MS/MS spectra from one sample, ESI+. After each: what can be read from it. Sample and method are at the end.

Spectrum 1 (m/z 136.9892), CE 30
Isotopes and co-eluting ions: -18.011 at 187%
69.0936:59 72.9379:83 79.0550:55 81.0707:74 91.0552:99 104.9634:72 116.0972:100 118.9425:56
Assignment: Probably not a sample metabolite as such: iron adduct ion, FeC2H9O3+. Observed at 7.7 min.

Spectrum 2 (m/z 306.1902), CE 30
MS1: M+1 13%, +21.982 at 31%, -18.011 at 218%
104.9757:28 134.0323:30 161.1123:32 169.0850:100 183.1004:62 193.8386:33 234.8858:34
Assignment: Ion formula probably C14H28NO6+. This ion alone may not settle the call. Much of the strong signal is not assigned to this ion. Observed at 7.7 min.

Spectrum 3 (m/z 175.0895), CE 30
72.9378:11 86.0970:8[C5H12N+ loss of C2H3NOS] 88.0222:100[C3H6NS+ loss of C4H9NO] 90.9482:3 98.9603:6 113.9641:13 114.9560:17 115.9644:11 116.9718:9 117.9801:13 130.0327:89[C5H8NOS+ loss of C2H7N] 132.1020:5 132.9672:7 141.9588:4 142.9600:4 161.0087:5 161.9693:5 175.0895:13[C7H15N2OS+ precursor]
Assignment: Likely formula C7H14N2OS ([M+H]+, ion C7H15N2OS+). Observed at 7.7 min.
Chance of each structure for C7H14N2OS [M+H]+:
N,N-dimethylmorpholine-4-carbothioamide, CN(C)C(=S)N1CCOCC1 0.36
not listed 0.64

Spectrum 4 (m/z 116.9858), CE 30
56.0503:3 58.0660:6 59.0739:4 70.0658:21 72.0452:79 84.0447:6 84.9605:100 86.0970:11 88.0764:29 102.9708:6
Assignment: Precursor loses CH4O to 84.9605. Observed at 7.7 min.

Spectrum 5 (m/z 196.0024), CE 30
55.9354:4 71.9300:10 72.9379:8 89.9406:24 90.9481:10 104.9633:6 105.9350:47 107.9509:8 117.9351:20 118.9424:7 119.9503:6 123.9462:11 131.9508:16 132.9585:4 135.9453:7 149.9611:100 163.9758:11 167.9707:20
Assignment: Reads as inorganic or metal-containing ion. Observed at 7.8 min.

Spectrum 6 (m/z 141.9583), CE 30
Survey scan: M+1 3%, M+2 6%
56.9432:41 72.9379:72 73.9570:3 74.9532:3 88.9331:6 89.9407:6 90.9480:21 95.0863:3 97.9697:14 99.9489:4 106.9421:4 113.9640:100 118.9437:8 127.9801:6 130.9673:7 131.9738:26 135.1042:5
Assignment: Reads as inorganic or metal-containing ion. Observed at 7.8 min.

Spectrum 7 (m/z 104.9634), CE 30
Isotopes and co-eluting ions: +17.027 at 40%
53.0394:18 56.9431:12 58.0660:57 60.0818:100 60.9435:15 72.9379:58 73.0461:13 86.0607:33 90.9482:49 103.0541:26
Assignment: Probably not a sample metabolite as such: iron adduct ion, FeCH5O2+. Observed at 7.8 min.

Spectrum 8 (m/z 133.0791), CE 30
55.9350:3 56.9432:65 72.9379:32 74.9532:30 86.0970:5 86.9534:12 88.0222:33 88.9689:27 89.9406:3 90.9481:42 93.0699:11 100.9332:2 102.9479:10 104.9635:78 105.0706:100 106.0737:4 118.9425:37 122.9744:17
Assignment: Ion formula probably C5H13N2S+. Much of the strong signal is not assigned to this ion. Observed at 7.8 min.

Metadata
Source: Homo sapiens
Mass spectrometer: Agilent 6545 QTOF
Genotype: control (empty vector)
Strain: MDA-MB-231
Extract: 80% methanol
Material: breast cancer cells
Sample: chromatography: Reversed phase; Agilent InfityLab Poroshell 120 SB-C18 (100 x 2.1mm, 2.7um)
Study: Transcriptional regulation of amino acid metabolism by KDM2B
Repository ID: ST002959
